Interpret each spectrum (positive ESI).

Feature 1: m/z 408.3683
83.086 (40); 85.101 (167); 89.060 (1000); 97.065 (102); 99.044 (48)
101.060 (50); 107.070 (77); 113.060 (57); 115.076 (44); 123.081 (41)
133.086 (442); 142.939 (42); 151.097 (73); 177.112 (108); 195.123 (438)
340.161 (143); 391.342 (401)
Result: [M+NH4]+ of C22H46O5; a weak lead is 2-[2-[2-(2-tetradecoxyethoxy)ethoxy]ethoxy]ethanol, CCCCCCCCCCCCCCOCCOCCOCCOCCO or something close to it. (p = 0.66). RT 11.4 min.
Candidates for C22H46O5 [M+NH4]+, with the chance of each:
  2-[2-[2-(2-tetradecoxyethoxy)ethoxy]ethoxy]ethanol, CCCCCCCCCCCCCCOCCOCCOCCOCCO, p=66%
  something else, p=34%

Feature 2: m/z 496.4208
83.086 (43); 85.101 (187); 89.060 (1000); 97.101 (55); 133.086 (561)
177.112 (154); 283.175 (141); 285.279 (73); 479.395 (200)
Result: [M+NH4]+ of C26H54O7; a weak lead is 3,6,9,12,15,18-Hexaoxadotriacontan-1-ol, CCCCCCCCCCCCCCOCCOCCOCCOCCOCCOCCO or something close to it. (p = 0.59). RT 11.3 min.
Candidates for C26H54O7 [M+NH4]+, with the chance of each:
  3,6,9,12,15,18-Hexaoxadotriacontan-1-ol, CCCCCCCCCCCCCCOCCOCCOCCOCCOCCOCCO, p=59%
  something else, p=41%

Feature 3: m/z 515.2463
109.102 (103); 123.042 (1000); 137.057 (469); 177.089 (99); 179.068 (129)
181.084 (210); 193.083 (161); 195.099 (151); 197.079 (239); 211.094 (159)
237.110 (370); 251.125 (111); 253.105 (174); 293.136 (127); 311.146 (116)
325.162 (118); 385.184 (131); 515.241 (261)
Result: C23H40NaO11+; most likely C23H40O11 as [M+Na]+. No structure assigned. (p = 0.74). RT 11.5 min.

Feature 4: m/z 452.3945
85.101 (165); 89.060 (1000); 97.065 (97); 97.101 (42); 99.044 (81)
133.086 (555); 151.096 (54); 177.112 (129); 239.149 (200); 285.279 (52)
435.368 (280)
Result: [M+NH4]+ of C24H50O6; a weak lead is CCCCCCCCCCCCCCOCCOCCOCCOCCOCCO or something close to it. Class: Organooxygen compounds. (p = 0.52). RT 11.4 min.
Candidates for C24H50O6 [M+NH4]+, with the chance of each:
  CCCCCCCCCCCCCCOCCOCCOCCOCCOCCO, p=52%
  something else, p=48%

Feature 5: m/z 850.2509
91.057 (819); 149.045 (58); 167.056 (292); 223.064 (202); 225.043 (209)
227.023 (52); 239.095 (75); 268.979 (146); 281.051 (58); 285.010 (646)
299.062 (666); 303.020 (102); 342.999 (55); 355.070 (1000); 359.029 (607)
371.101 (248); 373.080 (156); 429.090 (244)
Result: Likely siloxane background ion. (p = 0.95). RT 11.6 min.

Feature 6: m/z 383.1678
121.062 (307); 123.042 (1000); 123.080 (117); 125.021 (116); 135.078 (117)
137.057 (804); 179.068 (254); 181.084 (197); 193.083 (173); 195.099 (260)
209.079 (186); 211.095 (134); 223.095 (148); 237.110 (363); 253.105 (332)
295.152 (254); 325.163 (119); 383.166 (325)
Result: C17H28NaO8+; most likely C17H28O8 as [M+Na]+. No structure assigned. (p = 0.84). RT 11.5 min.

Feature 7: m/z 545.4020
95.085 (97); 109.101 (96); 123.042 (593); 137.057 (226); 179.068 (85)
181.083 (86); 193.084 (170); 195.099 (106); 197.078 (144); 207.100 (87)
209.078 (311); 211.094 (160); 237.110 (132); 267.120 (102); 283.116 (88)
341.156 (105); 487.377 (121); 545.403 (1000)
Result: C28H58NaO8+; most likely C28H58O8 as [M+Na]+. No structure assigned. This ion alone may not settle the call. (p = 0.90). RT 11.4 min.

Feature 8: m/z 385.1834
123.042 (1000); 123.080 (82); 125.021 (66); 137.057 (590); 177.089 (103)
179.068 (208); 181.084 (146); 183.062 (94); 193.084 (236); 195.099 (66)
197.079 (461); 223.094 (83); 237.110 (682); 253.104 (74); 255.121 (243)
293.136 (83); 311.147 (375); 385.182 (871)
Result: Best ion formula, uncertain: C17H30NaO8+. (p = 0.62). RT 11.5 min.

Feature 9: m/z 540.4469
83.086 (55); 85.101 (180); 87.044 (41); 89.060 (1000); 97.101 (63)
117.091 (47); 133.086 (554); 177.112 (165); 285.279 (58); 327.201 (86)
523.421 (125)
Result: [M+NH4]+ of C28H58O8; a weak lead is CCCCCCCCCCCCCCOCCOCCOCCOCCOCCOCCOCCO or something close to it. Class: Organooxygen compounds. (p = 0.53). RT 11.3 min.
Candidates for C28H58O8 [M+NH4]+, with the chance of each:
  CCCCCCCCCCCCCCOCCOCCOCCOCCOCCOCCOCCO, p=53%
  something else, p=47%

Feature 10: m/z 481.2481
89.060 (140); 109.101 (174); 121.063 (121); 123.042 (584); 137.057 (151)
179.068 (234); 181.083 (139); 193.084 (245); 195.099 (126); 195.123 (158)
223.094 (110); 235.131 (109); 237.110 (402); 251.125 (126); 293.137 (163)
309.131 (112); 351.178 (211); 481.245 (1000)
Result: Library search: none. Formula: undetermined. Fragments with one fitting formula: 109.101 C8H13+, 89.060 C4H9O2+. RT 11.4 min.

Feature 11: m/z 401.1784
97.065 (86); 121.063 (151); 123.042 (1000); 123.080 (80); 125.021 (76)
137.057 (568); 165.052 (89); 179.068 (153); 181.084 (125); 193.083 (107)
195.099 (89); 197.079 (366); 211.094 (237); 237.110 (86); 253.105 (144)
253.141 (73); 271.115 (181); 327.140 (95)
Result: C17H30NaO9+; most likely C17H30O9 as [M+Na]+. No structure assigned. (p = 0.87). RT 11.5 min.

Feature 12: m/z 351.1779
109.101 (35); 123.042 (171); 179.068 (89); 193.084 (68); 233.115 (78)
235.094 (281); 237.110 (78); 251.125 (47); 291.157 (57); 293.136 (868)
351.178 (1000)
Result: C17H28NaO6+; most likely C17H28O6 as [M+Na]+. No structure assigned. (p = 0.87). RT 11.4 min.

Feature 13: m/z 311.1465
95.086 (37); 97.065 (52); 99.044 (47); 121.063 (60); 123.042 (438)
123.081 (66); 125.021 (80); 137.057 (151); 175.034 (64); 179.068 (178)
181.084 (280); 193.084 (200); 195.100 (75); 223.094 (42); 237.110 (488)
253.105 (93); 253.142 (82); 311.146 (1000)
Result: C14H24NaO6+; most likely C14H24O6 as [M+Na]+. No structure assigned. (p = 0.87). RT 11.4 min.

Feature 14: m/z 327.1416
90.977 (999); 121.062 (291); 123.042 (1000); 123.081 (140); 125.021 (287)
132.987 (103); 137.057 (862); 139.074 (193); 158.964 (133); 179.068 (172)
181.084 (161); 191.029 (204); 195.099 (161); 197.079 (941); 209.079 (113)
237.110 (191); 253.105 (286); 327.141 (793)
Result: C14H24NaO7+; most likely C14H24O7 as [M+Na]+. No structure assigned. (p = 0.87). RT 11.6 min.

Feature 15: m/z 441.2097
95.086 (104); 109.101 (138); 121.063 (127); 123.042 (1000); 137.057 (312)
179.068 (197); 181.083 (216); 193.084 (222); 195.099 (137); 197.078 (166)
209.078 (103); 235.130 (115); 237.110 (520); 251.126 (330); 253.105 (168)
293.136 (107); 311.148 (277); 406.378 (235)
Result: C20H34NaO9+; most likely C20H34O9 as [M+Na]+. No structure assigned. (p = 0.86). RT 11.5 min.

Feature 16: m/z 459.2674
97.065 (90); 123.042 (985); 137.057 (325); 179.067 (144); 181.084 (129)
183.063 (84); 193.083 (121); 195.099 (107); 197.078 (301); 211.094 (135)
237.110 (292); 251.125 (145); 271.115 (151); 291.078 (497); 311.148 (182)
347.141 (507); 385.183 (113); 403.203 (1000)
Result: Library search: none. Formula: undetermined. Fragments with one fitting formula: 97.065 C6H9O+. RT 11.4 min.

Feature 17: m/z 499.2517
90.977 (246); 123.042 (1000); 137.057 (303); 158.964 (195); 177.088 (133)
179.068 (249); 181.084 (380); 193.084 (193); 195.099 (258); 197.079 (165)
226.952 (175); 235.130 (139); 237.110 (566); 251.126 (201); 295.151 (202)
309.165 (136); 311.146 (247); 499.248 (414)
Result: Best ion formula, uncertain: C23H40NaO10+. (p = 0.75). RT 11.4 min.

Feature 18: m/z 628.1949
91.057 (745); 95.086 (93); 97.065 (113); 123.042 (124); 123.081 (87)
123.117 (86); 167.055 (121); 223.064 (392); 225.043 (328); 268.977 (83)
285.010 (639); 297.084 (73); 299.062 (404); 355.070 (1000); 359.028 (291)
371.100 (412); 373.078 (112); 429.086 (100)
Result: Likely siloxane background ion. (p = 0.95). RT 11.5 min.

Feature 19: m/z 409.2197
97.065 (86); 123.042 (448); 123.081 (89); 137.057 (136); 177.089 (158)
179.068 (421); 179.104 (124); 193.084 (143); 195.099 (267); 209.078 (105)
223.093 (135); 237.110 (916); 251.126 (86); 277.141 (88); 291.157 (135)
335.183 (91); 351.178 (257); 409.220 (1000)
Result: C20H34NaO7+; most likely C20H34O7 as [M+Na]+. No structure assigned. (p = 0.90). RT 11.6 min.

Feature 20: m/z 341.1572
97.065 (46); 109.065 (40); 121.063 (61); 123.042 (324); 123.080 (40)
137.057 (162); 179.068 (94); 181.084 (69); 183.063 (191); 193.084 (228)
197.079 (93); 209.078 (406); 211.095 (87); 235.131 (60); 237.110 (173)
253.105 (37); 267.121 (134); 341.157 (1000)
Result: C15H26NaO7+; most likely C15H26O7 as [M+Na]+. No structure assigned. This scan alone may not settle the call. (p = 0.72). RT 11.2 min.

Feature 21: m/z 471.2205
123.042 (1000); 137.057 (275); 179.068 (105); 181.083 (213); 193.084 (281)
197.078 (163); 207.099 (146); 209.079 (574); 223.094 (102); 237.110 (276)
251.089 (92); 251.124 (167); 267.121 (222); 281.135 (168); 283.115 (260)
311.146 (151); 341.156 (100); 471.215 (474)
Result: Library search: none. Ranked ion formulas (unconfirmed): C21H36NaO10+ (91% of fragment height). RT 11.5 min.

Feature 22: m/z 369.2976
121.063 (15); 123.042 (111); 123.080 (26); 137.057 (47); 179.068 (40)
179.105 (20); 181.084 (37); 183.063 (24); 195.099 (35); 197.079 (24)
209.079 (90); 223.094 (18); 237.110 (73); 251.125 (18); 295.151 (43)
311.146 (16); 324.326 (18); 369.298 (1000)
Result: The ion is C20H42NaO4+. This ion alone may not settle the call. RT 11.4 min.

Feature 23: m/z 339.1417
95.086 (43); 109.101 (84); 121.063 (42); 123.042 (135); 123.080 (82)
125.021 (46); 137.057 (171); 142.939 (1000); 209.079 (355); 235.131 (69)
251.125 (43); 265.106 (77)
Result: Best ion formula, uncertain: C15H24NaO7+. This ion alone may not settle the call. RT 11.3 min.

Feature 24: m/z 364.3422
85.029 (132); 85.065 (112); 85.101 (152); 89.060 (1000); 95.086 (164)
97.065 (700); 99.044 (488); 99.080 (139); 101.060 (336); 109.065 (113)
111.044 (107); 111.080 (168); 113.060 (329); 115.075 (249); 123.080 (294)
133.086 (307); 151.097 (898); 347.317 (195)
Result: [M+NH4]+ of C20H42O4; a weak lead is 2-[2-(2-tetradecoxyethoxy)ethoxy]ethanol, CCCCCCCCCCCCCCOCCOCCOCCO or something close to it. Class: Organooxygen compounds. (p = 0.51). RT 11.4 min.
Candidates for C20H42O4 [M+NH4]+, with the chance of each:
  2-[2-(2-tetradecoxyethoxy)ethoxy]ethanol, CCCCCCCCCCCCCCOCCOCCOCCO, p=33%
  something else, p=67%

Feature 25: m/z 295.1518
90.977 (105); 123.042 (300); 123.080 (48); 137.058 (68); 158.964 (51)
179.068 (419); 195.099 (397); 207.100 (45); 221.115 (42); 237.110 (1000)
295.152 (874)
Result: Best ion formula, uncertain: C14H24NaO5+. (p = 0.58). RT 11.3 min.

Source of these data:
Source given for the study: environmental samples
Instrument: Q Exactive
Setting: dark incubation experiment
Material: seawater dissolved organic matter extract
Extract: PPL solid-phase extraction, methanol eluate
Study: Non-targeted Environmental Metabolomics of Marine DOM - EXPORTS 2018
